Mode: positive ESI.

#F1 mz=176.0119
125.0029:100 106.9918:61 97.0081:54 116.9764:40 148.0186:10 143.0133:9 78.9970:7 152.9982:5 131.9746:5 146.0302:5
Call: Probably not a sample metabolite as such: calcium adduct ion, CaC8H8O2+. Elutes at 229 s.

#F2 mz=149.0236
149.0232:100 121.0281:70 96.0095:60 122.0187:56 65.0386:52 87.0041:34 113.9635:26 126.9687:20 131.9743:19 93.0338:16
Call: Small ions: 93.0338 C6H5O+. Elutes at 232 s.

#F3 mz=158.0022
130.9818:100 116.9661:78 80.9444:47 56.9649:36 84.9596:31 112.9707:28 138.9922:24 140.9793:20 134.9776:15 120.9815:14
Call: Likely inorganic or metal-containing ion. Elutes at 238 s.

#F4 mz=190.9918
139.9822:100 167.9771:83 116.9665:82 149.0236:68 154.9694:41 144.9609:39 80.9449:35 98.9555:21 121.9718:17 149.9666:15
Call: Likely inorganic or metal-containing ion. Elutes at 246 s.

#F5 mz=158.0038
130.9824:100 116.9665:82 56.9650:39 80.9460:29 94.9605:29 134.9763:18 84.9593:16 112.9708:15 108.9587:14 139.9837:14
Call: Likely inorganic or metal-containing ion. Elutes at 248 s.

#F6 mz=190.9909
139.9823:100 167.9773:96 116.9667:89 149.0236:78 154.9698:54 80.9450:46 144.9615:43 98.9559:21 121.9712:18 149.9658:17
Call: Likely inorganic or metal-containing ion. Elutes at 250 s.

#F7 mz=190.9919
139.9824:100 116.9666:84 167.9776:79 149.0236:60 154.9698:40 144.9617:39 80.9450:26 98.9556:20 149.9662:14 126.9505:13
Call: Probably not a sample metabolite as such: calcium adduct ion, CaC4H9NO3S+. Elutes at 253 s.

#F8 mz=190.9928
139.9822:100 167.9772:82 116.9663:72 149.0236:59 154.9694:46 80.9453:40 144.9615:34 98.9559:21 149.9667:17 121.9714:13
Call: Likely inorganic or metal-containing ion. Elutes at 254 s.

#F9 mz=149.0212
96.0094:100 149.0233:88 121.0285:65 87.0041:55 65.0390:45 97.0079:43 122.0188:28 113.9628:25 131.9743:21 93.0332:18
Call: Ion formula C8H5O3+; adduct and structure open. Much of the strong signal is not assigned to this ion. Elutes at 257 s.

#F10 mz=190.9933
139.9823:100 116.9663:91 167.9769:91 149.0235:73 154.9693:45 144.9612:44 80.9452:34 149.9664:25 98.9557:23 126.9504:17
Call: Likely inorganic or metal-containing ion. Elutes at 258 s.

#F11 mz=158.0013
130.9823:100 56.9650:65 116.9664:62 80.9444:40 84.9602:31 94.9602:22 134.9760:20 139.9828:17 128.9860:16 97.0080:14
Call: Likely inorganic or metal-containing ion. Elutes at 261 s.

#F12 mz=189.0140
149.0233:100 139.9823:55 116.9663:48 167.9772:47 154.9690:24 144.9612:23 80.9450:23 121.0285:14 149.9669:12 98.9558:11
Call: Likely inorganic or metal-containing ion. Elutes at 282 s.

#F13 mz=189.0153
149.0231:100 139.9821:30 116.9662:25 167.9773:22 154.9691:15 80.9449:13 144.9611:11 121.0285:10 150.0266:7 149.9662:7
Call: Likely inorganic or metal-containing ion. Elutes at 310 s.

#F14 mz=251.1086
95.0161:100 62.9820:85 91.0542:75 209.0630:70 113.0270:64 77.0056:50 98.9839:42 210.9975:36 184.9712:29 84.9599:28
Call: Mass differences fit C3H6 to 209.0630. Small ions: 91.0542 C7H7+. Elutes at 350 s.

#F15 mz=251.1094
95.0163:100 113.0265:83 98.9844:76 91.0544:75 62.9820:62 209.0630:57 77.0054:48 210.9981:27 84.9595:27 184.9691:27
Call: Small ions: 91.0544 C7H7+. Elutes at 355 s.

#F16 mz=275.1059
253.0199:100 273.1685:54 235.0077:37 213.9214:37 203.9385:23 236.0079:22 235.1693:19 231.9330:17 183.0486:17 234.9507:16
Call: Unknown. Elutes at 389 s.

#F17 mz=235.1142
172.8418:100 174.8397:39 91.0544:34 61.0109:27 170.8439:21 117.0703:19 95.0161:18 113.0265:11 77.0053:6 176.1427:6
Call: Small ions: 117.0703 C9H9+, 91.0544 C7H7+. Elutes at 392 s.

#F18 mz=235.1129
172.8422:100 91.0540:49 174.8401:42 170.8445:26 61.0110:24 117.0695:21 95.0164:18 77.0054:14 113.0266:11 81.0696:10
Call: Small ions: 117.0695 C9H9+, 91.0540 C7H7+, 81.0696 C6H9+. Elutes at 393 s.

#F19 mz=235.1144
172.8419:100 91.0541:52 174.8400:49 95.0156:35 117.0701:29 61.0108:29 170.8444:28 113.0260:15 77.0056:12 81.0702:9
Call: Small ions: 117.0701 C9H9+, 91.0541 C7H7+, 81.0702 C6H9+. Elutes at 396 s.

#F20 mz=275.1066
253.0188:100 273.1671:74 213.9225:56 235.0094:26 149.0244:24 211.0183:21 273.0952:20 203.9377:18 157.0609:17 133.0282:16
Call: Small ions: 157.0609 C6H9N2O3+. Elutes at 397 s.

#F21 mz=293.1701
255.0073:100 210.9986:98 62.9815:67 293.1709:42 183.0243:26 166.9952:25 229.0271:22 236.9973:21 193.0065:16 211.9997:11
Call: Not annotated. Elutes at 400 s.

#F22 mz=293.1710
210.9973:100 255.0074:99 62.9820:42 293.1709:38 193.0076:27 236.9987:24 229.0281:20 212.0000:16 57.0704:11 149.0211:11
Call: Small ions: 57.0704 C4H9+. Elutes at 405 s.

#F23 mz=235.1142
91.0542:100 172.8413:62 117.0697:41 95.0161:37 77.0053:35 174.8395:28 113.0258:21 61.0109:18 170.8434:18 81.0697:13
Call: Small ions: 117.0697 C9H9+, 91.0542 C7H7+, 81.0697 C6H9+. Elutes at 407 s.

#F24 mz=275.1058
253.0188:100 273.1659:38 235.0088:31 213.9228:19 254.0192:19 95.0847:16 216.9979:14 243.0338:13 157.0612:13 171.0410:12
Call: Tentative composition C14H20NaO2S+. This ion alone may not settle the call. Much of the strong signal is not assigned to this ion. Elutes at 409 s.

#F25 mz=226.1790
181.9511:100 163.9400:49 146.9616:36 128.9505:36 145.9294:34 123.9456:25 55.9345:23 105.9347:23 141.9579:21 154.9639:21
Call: Ion formula C13H24NO2+; adduct and structure open. This ion alone may not settle the call. Much of the strong signal is not assigned to this ion. Elutes at 415 s.

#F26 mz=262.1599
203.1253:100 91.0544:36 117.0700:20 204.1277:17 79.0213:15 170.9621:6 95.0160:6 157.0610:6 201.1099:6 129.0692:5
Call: Small ions: 129.0692 C10H9+, 117.0700 C9H9+, 91.0544 C7H7+. Elutes at 419 s.

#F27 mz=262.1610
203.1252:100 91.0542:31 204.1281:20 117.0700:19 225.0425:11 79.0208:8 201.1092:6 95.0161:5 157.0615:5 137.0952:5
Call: Small ions: 117.0700 C9H9+, 91.0542 C7H7+. Elutes at 422 s.

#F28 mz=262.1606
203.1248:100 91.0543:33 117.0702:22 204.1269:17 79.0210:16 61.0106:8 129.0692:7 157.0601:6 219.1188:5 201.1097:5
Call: Small ions: 129.0692 C10H9+, 117.0702 C9H9+, 91.0543 C7H7+. Elutes at 427 s.

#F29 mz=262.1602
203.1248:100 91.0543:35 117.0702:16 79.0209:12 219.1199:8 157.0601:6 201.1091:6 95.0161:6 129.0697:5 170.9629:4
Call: Small ions: 129.0697 C10H9+, 117.0702 C9H9+, 91.0543 C7H7+. Elutes at 431 s.

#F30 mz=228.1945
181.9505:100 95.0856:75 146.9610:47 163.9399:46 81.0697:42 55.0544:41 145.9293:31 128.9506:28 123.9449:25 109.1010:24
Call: C13H26NO2+; most likely C13H22O2 as [M+NH4]+. No structure assigned. Much of the strong signal is not assigned to this ion. Elutes at 436 s.

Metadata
Sample origin: Taonia atomaria
Acquired on: LCMS-qTOF
Preparation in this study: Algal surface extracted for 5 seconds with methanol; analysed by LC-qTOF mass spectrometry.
Run details: material: algal surface extract; extract: methanol, 5 s surface rinse
Title: Taonia atomaria COHESION project surface extract
Repository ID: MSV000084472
